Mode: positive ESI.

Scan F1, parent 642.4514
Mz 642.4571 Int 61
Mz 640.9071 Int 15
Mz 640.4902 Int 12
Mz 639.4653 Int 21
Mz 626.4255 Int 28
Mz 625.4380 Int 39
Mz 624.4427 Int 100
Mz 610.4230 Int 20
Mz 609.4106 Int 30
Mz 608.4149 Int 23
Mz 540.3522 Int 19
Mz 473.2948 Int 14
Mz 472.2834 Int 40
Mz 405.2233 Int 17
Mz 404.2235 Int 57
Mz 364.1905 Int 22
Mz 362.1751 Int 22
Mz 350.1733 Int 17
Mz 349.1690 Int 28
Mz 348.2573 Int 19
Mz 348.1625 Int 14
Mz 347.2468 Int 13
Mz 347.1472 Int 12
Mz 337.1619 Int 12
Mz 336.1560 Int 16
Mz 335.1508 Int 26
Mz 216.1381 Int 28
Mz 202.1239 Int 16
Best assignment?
Neutral losses: CH4O to 610.4230. Formula: undetermined. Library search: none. RT 11.7 min.

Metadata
Sample origin: Mus musculus
MS platform: maXis
Material: feces
Treatment: saline control
Title: CalTech murine model autism study
